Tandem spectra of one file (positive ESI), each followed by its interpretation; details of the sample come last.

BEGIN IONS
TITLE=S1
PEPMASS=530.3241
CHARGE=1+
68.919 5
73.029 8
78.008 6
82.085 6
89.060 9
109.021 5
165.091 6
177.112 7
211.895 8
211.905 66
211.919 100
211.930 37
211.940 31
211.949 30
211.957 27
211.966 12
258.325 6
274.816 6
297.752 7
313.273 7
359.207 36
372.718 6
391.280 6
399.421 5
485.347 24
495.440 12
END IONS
Low-mass fragments fit 165.091 C10H13O2+, 73.029 C3H5O2+. Observed at 12.0 min.

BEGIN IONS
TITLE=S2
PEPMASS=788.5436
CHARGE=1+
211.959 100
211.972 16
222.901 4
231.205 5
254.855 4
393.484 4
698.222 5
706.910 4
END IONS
Ion formula probably C42H79NO10P+. Observed at 5.7 min.

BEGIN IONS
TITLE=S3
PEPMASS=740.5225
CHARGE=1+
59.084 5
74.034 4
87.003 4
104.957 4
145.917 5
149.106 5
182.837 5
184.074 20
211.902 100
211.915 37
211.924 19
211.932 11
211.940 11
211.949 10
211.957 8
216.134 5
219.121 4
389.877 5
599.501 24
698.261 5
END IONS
Composition C41H75NO8P+; not identified further. Some main peaks are unassigned, so the spectrum may be mixed. Observed at 12.9 min.

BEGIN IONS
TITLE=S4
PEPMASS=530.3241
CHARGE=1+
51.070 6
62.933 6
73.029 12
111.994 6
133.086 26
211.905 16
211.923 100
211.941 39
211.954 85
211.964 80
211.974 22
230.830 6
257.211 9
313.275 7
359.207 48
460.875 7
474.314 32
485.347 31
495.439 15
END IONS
Low-mass fragments fit 133.086 C6H13O3+, 73.029 C3H5O2+. Often a marker: 133.086 (polyethylene glycol unit); isomers are possible. Observed at 10.2 min.

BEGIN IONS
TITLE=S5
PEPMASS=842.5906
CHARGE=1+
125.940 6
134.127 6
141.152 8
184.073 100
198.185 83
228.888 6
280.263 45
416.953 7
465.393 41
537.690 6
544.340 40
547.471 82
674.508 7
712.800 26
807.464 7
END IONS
Ion formula probably C46H85NO10P+. Observed at 13.8 min.
Annotated peaks: 184.073 = C5H15NO4P+ | 198.185 = C12H24NO+ | 280.263 = C18H34NO+ | 465.393 = C29H53O4+ | 544.340 = C28H51NO7P+

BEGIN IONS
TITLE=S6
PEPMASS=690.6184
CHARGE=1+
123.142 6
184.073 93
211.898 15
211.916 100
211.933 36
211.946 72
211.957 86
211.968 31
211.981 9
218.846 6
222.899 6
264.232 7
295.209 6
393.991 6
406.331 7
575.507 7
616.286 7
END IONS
Likely inorganic or metal-containing ion. Observed at 10.8 min.

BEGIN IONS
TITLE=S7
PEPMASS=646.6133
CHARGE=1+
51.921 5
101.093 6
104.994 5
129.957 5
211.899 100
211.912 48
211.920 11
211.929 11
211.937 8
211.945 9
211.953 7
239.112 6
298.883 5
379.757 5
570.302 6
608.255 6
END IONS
Likely inorganic or metal-containing ion. Observed at 13.1 min.

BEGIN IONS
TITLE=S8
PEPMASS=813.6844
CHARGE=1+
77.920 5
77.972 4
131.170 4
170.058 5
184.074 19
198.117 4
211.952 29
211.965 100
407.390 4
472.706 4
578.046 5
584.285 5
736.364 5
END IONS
Ion formula probably C47H94N2O6P+. This scan alone may not settle the call. Some main peaks are unassigned, so the spectrum may be mixed. Observed at 7.1 min.

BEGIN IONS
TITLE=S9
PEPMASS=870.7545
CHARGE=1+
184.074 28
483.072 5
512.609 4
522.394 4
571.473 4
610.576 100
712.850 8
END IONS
Ion formula probably C55H100NO6+. Observed at 12.7 min.
Annotated peaks: 184.074 = C9H12O4+• | 571.473 = C37H63O4+ | 610.576 = C38H76NO4+

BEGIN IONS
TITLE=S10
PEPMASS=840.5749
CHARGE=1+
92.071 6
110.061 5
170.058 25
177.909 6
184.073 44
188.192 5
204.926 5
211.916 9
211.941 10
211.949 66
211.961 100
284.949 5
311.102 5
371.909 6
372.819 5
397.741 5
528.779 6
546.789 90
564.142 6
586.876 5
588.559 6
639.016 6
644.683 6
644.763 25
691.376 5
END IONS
Ion formula probably C46H83NO10P+. Some main peaks are unassigned, so the spectrum may be mixed. Observed at 8.7 min.

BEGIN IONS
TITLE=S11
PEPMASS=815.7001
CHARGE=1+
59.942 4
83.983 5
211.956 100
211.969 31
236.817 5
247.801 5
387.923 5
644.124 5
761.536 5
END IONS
Ion formula probably C47H96N2O6P+. Some main peaks are unassigned, so the spectrum may be mixed. Observed at 5.3 min.

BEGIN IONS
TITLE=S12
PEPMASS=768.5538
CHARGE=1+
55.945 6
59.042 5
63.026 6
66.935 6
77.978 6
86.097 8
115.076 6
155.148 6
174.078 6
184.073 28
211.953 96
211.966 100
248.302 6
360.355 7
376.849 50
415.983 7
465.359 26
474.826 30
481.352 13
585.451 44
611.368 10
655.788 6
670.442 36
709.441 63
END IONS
Ion formula probably C43H79NO8P+. Some main peaks are unassigned, so the spectrum may be mixed. Observed at 8.4 min.

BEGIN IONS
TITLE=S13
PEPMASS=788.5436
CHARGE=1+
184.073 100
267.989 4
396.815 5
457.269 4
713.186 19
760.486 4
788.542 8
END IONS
C42H79NO10P+; most likely C42H78NO10P as [M+H]+. No structure assigned. Observed at 9.0 min.
Annotated peaks: 184.073 = C5H15NO4P+ | 788.542 = C42H79NO10P+ (precursor)

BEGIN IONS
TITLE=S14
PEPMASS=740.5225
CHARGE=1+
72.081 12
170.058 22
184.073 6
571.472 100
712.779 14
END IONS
C41H75NO8P+; most likely C41H74NO8P as [M+H]+. No structure assigned. Observed at 10.9 min.
Structure candidates for C41H74NO8P [M+H]+, most likely first: CCC=CCC=CCC=CCCCCCCCC(=O)OC(COC(=O)CCCCCCCC=CCCCCCC)COP(=O)(O)OCCN(C)C, p=0.05 | CCC=CCC=CCC=CCCCCCCCC(=O)OCC(COP(=O)(O)OCCN(C)C)OC(=O)CCCCCCCC=CCCCCCC, p=0.05 | none of these, p=0.90
Annotated peaks: 72.081 = C4H10N+ | 170.058 = C4H13NO4P+ | 184.073 = C5H15NO4P+ | 571.472 = C37H63O4+ loss of C4H12NO4P

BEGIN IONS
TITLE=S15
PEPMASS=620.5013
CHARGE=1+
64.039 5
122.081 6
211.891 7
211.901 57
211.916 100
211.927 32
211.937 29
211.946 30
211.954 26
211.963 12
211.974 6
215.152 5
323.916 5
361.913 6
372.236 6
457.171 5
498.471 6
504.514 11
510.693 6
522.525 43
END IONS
Composition C34H71NO6P+; not identified further. Some main peaks are unassigned, so the spectrum may be mixed. Observed at 12.1 min.

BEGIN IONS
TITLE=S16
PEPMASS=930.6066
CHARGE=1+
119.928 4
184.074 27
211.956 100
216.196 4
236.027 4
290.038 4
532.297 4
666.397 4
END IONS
Ion formula probably C49H89NO13P+. Some main peaks are unassigned, so the spectrum may be mixed. Observed at 7.2 min.

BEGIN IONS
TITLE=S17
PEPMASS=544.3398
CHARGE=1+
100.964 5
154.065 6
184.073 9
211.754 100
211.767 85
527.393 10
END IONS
Ion formula probably C28H51NO7P+. This scan alone may not settle the call. Some main peaks are unassigned, so the spectrum may be mixed. Observed at 14.3 min.

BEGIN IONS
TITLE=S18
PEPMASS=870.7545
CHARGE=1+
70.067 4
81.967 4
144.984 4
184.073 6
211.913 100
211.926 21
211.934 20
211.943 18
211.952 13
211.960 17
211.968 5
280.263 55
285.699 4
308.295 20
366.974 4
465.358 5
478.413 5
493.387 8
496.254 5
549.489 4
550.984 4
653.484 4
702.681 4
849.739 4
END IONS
Ion formula probably C55H100NO6+. Some main peaks are unassigned, so the spectrum may be mixed. Observed at 11.0 min.

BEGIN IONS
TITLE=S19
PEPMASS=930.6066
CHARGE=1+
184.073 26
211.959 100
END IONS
Ion formula probably C49H89NO13P+. Observed at 7.6 min.
Annotated peaks: 184.073 = C5H15NO4P+

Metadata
Organism: Saccharomyces cerevisiae
MS platform: Q Exactive
Material: yeast lipid extract spiked with target lipid standards
Method: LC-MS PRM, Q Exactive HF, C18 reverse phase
Data set: MetaboLights MTBLS1376 - GNPS LipidCreator workbench to probe the lipidomic landscape - Targeted lipidomics analysis of S. cerevisiae to determine true and false identification
